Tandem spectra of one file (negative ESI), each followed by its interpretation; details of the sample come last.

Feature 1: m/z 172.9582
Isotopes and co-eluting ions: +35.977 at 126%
mz 76.9701 abund 211 (CHO2S- loss of CH4O3S)
mz 131.0830 abund 267
mz 136.9375 abund 49 (C2HO3S2- loss of 2 H2O)
mz 154.9478 abund 999 (C2H3O4S2- loss of H2O)
mz 172.9590 abund 63 (C2H5O5S2- precursor)
What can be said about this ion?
The ion is C2H5O5S2-. This scan alone may not settle the call. (p = 0.92). Retention time: 14.6 min. Energy setting: 77.

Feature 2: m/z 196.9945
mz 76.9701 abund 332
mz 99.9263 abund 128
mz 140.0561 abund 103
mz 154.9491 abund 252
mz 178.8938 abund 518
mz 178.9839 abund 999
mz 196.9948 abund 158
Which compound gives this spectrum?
Likely inorganic or metal-containing ion. (p = 0.80). Retention time: 14.6 min. Energy setting: 77.

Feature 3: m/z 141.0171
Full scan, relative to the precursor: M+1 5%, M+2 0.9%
mz 59.0139 abund 999 (C2H3O2- loss of C2H3NaO2)
What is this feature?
Best ion formula, uncertain: C4H6NaO4-. This ion alone may not settle the call. (p = 0.89). Retention time: 14.6 min. Energy setting: 77.

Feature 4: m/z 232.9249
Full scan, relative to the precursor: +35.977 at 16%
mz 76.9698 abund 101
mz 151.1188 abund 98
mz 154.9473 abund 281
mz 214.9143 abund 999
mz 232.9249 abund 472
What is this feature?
Likely inorganic or metal-containing ion. (p = 0.80). Retention time: 14.6 min. Energy setting: 77.

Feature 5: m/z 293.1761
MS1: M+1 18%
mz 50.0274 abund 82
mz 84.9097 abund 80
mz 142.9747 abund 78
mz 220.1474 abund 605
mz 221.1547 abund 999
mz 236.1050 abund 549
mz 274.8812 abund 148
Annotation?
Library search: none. Tentative formulas, best first: C17H25O4- 0.87. Retention time: 14.6 min. Energy setting: 77.

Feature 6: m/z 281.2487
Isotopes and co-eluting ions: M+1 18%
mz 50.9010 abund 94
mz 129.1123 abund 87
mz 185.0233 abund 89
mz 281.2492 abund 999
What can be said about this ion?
The ion is C18H33O2-. Retention time: 14.6 min. Energy setting: 77.

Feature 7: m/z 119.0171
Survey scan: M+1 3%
mz 59.9675 abund 94
mz 60.9752 abund 116 (CHOS- loss of C3H6O)
mz 76.9702 abund 707 (CHO2S- loss of C3H6)
mz 99.9688 abund 47
mz 101.0066 abund 65 (C4H5OS- loss of H2O)
mz 119.0171 abund 999 (C4H7O2S- precursor)
Which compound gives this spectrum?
Best ion formula, uncertain: C4H7O2S-. Likely class: Sulfonyls. (p = 0.51). Retention time: 14.6 min. Energy setting: 77.

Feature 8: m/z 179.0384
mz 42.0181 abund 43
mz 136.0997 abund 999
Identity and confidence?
Best ion formula, uncertain: C6H11O4S-. This ion alone may not settle the call. Much of the strong signal is not assigned to this ion. The spectrum may be mixed. Retention time: 14.6 min. Energy setting: 77.

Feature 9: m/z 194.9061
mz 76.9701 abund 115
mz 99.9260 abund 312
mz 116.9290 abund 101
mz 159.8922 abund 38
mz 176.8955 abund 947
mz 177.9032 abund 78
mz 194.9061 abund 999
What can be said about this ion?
Likely inorganic or metal-containing ion. (p = 0.80). Retention time: 14.6 min. Energy setting: 77.

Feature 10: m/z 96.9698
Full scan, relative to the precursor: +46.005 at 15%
mz 78.9592 abund 999 (CClO2- loss of H2O)
mz 79.9569 abund 85
mz 96.9699 abund 329 (CH2ClO3- precursor)
What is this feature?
The ion is CH2ClO3-. This scan alone may not settle the call. (p = 0.91). Retention time: 14.6 min. Energy setting: 77.
Possible structures for CH3ClO3 [M-H]- (probability): 0.22 chloromethanetriol, OC(O)(O)Cl; 0.78 none of these

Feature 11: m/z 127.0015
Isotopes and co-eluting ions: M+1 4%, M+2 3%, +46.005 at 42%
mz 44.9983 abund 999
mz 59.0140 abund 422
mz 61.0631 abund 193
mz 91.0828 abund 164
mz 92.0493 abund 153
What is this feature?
Reads as salt cluster ion (C3H4O4Na-). (p = 0.97). Retention time: 14.6 min. Energy setting: 77.

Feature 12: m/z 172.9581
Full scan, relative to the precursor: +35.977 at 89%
mz 76.9702 abund 320 (CHO2S- loss of CH4O3S)
mz 131.0824 abund 140
mz 154.9477 abund 999 (C2H3O4S2- loss of H2O)
mz 172.9579 abund 64 (C2H5O5S2- precursor)
Identity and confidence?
The ion is C2H5O5S2-. This scan alone may not settle the call. (p = 0.92). Retention time: 14.6 min. Energy setting: 77.

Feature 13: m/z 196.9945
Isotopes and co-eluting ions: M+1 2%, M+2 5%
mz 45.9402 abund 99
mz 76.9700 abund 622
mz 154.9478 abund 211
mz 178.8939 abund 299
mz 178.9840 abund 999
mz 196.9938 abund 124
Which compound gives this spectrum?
Likely inorganic or metal-containing ion. (p = 0.80). Retention time: 14.7 min. Energy setting: 77.

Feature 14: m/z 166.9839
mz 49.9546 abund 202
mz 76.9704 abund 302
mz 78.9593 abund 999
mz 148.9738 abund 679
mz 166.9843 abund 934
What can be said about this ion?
Best ion formula, uncertain: C4H7O3S2-. This scan alone may not settle the call. Retention time: 14.7 min. Energy setting: 77.

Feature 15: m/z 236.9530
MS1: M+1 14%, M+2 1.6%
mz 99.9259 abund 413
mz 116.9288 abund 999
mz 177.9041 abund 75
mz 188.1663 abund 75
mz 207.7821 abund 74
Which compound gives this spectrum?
Reads as iron adduct ion (FeC5H9O5S-). (p = 0.60). Retention time: 14.7 min. Energy setting: 77.

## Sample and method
Source: Escherichia coli
Acquired on: Thermo Orbitrap Exploris 240
Preparation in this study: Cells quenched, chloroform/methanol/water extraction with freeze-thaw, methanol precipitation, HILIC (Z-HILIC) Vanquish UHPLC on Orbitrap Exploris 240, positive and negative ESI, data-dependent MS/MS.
Material: bacterial cell pellet
Time: 2 h
Strain: clinical isolate
Dose: 4x MIC
Project: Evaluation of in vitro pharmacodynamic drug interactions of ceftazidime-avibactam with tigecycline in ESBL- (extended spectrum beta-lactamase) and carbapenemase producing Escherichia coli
